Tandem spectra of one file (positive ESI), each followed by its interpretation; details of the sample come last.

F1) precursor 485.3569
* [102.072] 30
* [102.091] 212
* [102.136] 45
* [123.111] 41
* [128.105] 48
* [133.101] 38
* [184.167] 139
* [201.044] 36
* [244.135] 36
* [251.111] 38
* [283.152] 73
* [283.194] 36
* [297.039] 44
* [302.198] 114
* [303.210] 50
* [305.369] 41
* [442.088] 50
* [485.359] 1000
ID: Best ion formula, uncertain: C26H49N2O6+. Elutes at 2.0 min.

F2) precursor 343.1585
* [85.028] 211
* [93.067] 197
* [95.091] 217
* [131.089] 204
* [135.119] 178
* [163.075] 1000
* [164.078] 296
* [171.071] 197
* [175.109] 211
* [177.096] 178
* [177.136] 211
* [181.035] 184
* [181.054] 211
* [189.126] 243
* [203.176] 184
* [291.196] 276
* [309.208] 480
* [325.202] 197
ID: Small ions: 135.119 C10H15+. Elutes at 3.5 min.

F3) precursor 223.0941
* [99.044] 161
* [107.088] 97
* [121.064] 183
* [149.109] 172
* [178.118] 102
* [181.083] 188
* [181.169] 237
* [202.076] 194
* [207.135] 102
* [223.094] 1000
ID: Best ion formula, uncertain: C10H16NaO4+. This ion alone may not settle the call. Elutes at 3.8 min.

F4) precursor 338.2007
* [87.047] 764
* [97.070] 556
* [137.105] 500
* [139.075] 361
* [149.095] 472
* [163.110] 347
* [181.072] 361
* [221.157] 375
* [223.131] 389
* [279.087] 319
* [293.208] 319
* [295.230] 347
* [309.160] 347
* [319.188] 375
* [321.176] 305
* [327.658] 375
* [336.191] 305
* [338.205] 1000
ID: Best ion formula, uncertain: C15H25N6O3+. The selected precursor is its M+1 isotope peak. Elutes at 4.0 min.

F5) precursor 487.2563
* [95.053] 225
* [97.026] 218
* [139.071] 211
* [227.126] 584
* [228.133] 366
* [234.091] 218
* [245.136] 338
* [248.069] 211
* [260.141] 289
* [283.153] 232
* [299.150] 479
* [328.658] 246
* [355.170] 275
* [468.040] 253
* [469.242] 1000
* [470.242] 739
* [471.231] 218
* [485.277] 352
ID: Unassigned. Elutes at 4.6 min.

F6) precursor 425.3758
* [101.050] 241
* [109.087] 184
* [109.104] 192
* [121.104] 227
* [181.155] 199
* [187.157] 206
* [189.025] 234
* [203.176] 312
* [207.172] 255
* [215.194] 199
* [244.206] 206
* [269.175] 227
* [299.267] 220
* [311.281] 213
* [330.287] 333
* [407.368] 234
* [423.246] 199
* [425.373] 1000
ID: Best ion formula, uncertain: C30H49O+. This scan alone may not settle the call. Some main peaks are unassigned, so the spectrum may be mixed. Elutes at 8.3 min.

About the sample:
Organism listed for the study: Homo sapiens
Instrument: maXis
Sample metadata: time: Week 11; method: reverse phase C18, positive ESI, Maxis Impact II; material: shirt swab
Data set: Lululemon clothes study
MassIVE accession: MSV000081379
